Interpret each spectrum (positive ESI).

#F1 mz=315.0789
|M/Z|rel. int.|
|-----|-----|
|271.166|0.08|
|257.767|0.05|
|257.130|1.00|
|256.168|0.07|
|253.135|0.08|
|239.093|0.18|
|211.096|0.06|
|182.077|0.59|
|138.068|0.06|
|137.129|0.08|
Composition C10H16N2NaO8+; not identified further. This scan alone may not settle the call. Much of the strong signal is not assigned to this ion. RT 218 s.

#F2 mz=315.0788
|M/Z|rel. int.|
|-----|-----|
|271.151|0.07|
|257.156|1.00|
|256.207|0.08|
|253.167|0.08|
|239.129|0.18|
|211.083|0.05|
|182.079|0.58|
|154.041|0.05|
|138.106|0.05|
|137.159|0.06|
Composition C10H16N2NaO8+; not identified further. This scan alone may not settle the call. Much of the strong signal is not assigned to this ion. RT 219 s.

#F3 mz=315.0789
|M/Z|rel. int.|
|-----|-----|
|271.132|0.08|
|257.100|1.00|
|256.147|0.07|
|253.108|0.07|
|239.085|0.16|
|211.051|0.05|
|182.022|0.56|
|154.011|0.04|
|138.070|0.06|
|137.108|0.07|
Best ion formula, uncertain: C10H16N2NaO8+. This scan alone may not settle the call. Much of the strong signal is not assigned to this ion. RT 220 s.

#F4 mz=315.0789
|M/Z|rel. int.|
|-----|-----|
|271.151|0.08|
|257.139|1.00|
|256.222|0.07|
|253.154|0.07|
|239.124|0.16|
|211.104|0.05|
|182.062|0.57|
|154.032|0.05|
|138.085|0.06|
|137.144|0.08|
Best ion formula, uncertain: C10H16N2NaO8+. This scan alone may not settle the call. Much of the strong signal is not assigned to this ion. RT 221 s.

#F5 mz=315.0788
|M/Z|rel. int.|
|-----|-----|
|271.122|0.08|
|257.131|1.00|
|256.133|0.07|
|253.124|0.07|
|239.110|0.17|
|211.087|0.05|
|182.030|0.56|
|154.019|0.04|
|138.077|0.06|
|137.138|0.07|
Best ion formula, uncertain: C10H16N2NaO8+. This scan alone may not settle the call. Much of the strong signal is not assigned to this ion. RT 222 s.

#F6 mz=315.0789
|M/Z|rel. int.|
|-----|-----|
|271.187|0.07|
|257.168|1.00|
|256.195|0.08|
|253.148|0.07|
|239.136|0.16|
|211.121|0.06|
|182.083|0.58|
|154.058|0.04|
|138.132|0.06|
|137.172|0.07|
Composition C10H16N2NaO8+; not identified further. This scan alone may not settle the call. Much of the strong signal is not assigned to this ion. RT 223 s.

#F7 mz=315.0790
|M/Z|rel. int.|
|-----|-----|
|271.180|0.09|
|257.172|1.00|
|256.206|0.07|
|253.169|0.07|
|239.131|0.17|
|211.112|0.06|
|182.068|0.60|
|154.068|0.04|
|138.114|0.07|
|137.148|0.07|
Best ion formula, uncertain: C10H16N2NaO8+. This scan alone may not settle the call. Much of the strong signal is not assigned to this ion. RT 224 s.

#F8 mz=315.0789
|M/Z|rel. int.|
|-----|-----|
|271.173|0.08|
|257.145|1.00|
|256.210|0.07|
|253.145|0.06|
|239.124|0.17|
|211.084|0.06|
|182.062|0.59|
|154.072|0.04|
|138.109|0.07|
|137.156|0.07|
Composition C10H16N2NaO8+; not identified further. This scan alone may not settle the call. Much of the strong signal is not assigned to this ion. RT 225 s.

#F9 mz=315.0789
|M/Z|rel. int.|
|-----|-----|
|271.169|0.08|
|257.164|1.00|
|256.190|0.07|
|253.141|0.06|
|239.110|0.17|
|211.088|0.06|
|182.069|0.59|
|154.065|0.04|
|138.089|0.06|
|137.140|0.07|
Composition C10H16N2NaO8+; not identified further. This scan alone may not settle the call. Much of the strong signal is not assigned to this ion. RT 226 s.

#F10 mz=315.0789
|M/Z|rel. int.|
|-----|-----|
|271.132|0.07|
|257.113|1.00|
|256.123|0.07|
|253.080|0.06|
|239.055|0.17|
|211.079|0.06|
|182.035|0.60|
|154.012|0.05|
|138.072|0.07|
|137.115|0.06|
Best ion formula, uncertain: C10H16N2NaO8+. This scan alone may not settle the call. Much of the strong signal is not assigned to this ion. RT 227 s.

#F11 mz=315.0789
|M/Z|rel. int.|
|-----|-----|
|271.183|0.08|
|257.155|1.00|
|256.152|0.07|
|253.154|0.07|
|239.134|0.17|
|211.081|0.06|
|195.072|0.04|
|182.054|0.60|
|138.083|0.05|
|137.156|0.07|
Composition C10H16N2NaO8+; not identified further. This scan alone may not settle the call. Much of the strong signal is not assigned to this ion. RT 228 s.

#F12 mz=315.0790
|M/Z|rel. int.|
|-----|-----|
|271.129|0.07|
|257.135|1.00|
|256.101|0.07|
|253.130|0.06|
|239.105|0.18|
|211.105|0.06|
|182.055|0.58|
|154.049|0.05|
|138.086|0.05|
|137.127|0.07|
Composition C10H16N2NaO8+; not identified further. This scan alone may not settle the call. Much of the strong signal is not assigned to this ion. RT 229 s.

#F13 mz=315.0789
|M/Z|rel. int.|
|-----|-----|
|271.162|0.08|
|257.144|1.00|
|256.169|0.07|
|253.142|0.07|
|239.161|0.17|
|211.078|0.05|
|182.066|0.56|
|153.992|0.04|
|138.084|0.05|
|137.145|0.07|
Composition C10H16N2NaO8+; not identified further. This scan alone may not settle the call. Much of the strong signal is not assigned to this ion. RT 230 s.

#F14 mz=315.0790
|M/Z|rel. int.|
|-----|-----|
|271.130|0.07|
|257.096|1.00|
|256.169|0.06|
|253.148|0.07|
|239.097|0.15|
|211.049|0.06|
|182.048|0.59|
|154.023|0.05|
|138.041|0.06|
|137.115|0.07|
Composition C10H16N2NaO8+; not identified further. This scan alone may not settle the call. Much of the strong signal is not assigned to this ion. RT 231 s.

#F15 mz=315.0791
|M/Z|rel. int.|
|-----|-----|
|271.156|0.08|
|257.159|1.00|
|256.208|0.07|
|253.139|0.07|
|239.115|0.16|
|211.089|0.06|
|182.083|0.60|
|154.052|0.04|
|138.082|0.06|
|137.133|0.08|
Composition C10H16N2NaO8+; not identified further. This scan alone may not settle the call. Much of the strong signal is not assigned to this ion. RT 231 s.

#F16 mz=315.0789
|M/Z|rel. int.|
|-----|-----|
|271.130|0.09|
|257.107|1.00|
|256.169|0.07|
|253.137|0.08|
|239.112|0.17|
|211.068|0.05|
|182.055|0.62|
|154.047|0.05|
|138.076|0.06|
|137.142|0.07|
Composition C10H16N2NaO8+; not identified further. This scan alone may not settle the call. Much of the strong signal is not assigned to this ion. RT 232 s.

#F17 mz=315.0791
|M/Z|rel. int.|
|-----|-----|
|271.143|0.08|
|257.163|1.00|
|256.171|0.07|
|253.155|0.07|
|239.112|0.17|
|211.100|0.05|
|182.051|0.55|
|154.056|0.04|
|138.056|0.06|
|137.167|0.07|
Composition C10H16N2NaO8+; not identified further. This scan alone may not settle the call. Much of the strong signal is not assigned to this ion. RT 233 s.

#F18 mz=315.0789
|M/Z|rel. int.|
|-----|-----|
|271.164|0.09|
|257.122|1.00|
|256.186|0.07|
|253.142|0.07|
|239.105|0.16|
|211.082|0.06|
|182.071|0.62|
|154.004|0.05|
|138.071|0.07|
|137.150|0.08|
Composition C10H16N2NaO8+; not identified further. This scan alone may not settle the call. Much of the strong signal is not assigned to this ion. RT 234 s.

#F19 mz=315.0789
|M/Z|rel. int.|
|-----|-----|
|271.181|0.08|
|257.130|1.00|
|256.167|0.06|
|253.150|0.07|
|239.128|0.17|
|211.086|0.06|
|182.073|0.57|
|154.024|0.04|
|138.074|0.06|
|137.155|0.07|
Composition C10H16N2NaO8+; not identified further. This scan alone may not settle the call. Much of the strong signal is not assigned to this ion. RT 235 s.

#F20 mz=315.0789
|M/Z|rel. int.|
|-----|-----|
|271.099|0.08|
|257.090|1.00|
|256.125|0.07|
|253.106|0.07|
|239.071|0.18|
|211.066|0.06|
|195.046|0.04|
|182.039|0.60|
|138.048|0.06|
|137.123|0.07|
Best ion formula, uncertain: C10H16N2NaO8+. This scan alone may not settle the call. Much of the strong signal is not assigned to this ion. RT 236 s.

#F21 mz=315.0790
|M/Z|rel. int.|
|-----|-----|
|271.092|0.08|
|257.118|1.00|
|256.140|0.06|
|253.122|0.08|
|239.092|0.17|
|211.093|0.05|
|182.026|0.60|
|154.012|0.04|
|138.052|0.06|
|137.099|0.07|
Best ion formula, uncertain: C10H16N2NaO8+. This scan alone may not settle the call. Much of the strong signal is not assigned to this ion. RT 237 s.

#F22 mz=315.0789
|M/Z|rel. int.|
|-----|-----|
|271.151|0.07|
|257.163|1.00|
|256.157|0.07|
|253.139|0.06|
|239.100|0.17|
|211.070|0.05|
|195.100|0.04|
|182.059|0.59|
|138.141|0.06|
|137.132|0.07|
Best ion formula, uncertain: C10H16N2NaO8+. This scan alone may not settle the call. Much of the strong signal is not assigned to this ion. RT 238 s.

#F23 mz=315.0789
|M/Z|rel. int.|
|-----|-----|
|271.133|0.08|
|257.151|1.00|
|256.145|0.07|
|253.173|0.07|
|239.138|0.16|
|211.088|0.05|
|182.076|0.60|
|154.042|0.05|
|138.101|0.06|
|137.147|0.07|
Composition C10H16N2NaO8+; not identified further. This scan alone may not settle the call. Much of the strong signal is not assigned to this ion. RT 239 s.

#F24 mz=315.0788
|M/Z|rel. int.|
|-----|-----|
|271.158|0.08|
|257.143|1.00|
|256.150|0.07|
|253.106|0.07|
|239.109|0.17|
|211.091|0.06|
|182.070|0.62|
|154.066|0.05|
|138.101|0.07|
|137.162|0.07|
Best ion formula, uncertain: C10H16N2NaO8+. This scan alone may not settle the call. Much of the strong signal is not assigned to this ion. RT 241 s.

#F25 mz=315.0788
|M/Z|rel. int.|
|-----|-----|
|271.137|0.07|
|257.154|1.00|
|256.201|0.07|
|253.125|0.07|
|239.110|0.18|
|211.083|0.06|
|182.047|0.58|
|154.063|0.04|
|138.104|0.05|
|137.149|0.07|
Composition C10H16N2NaO8+; not identified further. This scan alone may not settle the call. Much of the strong signal is not assigned to this ion. RT 242 s.

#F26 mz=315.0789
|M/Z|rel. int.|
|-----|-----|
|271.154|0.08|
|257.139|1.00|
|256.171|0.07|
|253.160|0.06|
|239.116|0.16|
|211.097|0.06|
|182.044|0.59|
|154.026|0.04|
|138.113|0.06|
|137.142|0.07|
Best ion formula, uncertain: C10H16N2NaO8+. This scan alone may not settle the call. Much of the strong signal is not assigned to this ion. RT 243 s.

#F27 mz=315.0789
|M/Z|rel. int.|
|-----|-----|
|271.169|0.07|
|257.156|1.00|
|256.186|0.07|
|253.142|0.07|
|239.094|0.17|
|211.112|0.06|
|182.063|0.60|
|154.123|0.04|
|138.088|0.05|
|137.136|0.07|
Best ion formula, uncertain: C10H16N2NaO8+. This scan alone may not settle the call. Much of the strong signal is not assigned to this ion. RT 244 s.

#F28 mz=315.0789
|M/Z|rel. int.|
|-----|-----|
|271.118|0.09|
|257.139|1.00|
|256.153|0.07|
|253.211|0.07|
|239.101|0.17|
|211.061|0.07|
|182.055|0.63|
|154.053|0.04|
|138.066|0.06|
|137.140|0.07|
Composition C10H16N2NaO8+; not identified further. This scan alone may not settle the call. Much of the strong signal is not assigned to this ion. RT 245 s.

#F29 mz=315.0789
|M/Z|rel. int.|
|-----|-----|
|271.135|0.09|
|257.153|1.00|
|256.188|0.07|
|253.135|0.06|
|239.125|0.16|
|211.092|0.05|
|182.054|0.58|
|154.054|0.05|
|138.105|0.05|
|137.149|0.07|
Composition C10H16N2NaO8+; not identified further. This scan alone may not settle the call. Much of the strong signal is not assigned to this ion. RT 246 s.

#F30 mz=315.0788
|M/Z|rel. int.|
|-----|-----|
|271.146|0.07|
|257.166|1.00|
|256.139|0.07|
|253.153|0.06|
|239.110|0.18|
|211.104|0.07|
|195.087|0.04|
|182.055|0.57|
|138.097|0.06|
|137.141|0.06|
Best ion formula, uncertain: C10H16N2NaO8+. This scan alone may not settle the call. Much of the strong signal is not assigned to this ion. RT 247 s.

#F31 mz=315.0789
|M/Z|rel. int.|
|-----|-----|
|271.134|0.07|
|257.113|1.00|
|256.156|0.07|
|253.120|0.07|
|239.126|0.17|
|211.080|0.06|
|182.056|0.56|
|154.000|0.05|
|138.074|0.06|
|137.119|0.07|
Composition C10H16N2NaO8+; not identified further. This scan alone may not settle the call. Much of the strong signal is not assigned to this ion. RT 248 s.

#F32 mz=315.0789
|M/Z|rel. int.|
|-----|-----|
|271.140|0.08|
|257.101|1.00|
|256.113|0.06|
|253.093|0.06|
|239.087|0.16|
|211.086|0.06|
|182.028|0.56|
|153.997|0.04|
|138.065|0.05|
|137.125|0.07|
Best ion formula, uncertain: C10H16N2NaO8+. This scan alone may not settle the call. Much of the strong signal is not assigned to this ion. RT 249 s.

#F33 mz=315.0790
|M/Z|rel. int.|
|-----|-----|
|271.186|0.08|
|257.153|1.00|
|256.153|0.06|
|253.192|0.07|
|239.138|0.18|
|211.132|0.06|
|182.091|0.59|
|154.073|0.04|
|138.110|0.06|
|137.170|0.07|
Best ion formula, uncertain: C10H16N2NaO8+. This scan alone may not settle the call. Much of the strong signal is not assigned to this ion. RT 249 s.

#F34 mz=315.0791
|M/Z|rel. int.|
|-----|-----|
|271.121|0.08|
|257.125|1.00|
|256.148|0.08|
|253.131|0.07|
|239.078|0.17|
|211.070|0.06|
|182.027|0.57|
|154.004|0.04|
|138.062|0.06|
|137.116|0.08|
Best ion formula, uncertain: C10H16N2NaO8+. This scan alone may not settle the call. Much of the strong signal is not assigned to this ion. RT 250 s.

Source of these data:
Source: Homo sapiens
Acquired on: LTQ Orbitrap Velos (Thermo Scientific)
Preparation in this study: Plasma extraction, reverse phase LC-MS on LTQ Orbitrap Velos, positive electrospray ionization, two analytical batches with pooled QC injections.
Material: maternal plasma
Title: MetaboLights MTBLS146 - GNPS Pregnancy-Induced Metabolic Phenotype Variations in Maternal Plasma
Keywords: Homo sapiens
MassIVE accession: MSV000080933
